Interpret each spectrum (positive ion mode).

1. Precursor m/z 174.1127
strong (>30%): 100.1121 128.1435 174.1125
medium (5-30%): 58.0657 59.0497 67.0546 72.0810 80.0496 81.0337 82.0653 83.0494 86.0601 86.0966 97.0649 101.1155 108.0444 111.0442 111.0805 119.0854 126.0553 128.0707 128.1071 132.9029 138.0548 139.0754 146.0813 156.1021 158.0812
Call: Ion C8H16NO3+, likely [M+H]+ of C8H15NO3; structure open. Confidence 0.84. Observed at 206 s.
Peak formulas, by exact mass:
58.0657 C3H8N+
59.0497 C3H7O+
67.0546 C5H7+
72.0810 C4H10N+
80.0496 C5H6N+ loss of C3H10O3
81.0337 C5H5O+ loss of C3H11NO2
82.0653 C5H8N+ loss of C3H8O3
83.0494 C5H7O+ loss of C3H9NO2
86.0601 C4H8NO+ loss of C4H8O2
86.0966 C5H12N+ loss of C3H4O3
97.0649 C6H9O+ loss of C2H7NO2
100.1121 C6H14N+ loss of C2H2O3
108.0444 C6H6NO+ loss of C2H10O2
111.0442 C6H7O2+ loss of C2H9NO
111.0805 C7H11O+ loss of CH5NO2
126.0553 C6H8NO2+ loss of C2H8O
128.0707 C6H10NO2+ loss of C2H6O
128.1071 C7H14NO+ loss of CH2O2
139.0754 C8H11O2+ loss of H2O + NH3
146.0813 C6H12NO3+ loss of C2H4
156.1021 C8H14NO2+ loss of H2O
158.0812 C7H12NO3+ loss of CH4
174.1125 C8H16NO3+ precursor

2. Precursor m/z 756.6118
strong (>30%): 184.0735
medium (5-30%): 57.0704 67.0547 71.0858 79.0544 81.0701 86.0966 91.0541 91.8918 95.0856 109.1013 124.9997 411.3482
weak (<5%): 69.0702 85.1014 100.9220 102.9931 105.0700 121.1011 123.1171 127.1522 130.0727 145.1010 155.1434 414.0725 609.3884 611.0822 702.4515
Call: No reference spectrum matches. No formula scored well. Low-mass fragments fit 109.1013 C8H13+, 95.0856 C7H11+, 91.0541 C7H7+, 86.0966 C5H12N+, 81.0701 C6H9+, 79.0544 C6H7+, 71.0858 C5H11+, 67.0547 C5H7+, 57.0704 C4H9+. Observed at 429 s.

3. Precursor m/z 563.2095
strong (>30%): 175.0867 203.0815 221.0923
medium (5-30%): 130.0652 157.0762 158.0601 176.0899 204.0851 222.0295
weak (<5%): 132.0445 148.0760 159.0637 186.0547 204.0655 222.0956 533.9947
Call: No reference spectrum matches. No formula scored well. Low-mass fragments fit 157.0762 C10H9N2+, 130.0652 C9H8N+. Observed at 22 s.

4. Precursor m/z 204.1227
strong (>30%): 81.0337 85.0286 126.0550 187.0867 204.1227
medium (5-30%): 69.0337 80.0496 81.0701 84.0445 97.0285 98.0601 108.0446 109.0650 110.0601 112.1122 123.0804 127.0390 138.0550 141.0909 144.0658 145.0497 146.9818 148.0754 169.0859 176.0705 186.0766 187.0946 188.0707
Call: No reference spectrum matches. Tentative formulas, best first: C9H18NO4+ (81% of fragment height). Precursor loses H2O + NH3 to 169.0859, C3H9N to 145.0497. Low-mass fragments fit 145.0497 C6H9O4+, 144.0658 C6H10NO3+, 141.0909 C8H13O2+, 112.1122 C7H14N+, 98.0601 C5H8NO+, 85.0286 C4H5O2+, 84.0445 C4H6NO+, 81.0701 C6H9+, 69.0337 C4H5O+. Possible markers: 84.0445 (glutamate or glutamine fragment). Observed at 43 s.

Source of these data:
Source: Homo sapiens
Instrument: Q Exactive
Sample metadata: material: human milk
Tags: Human milk, Breastmilk
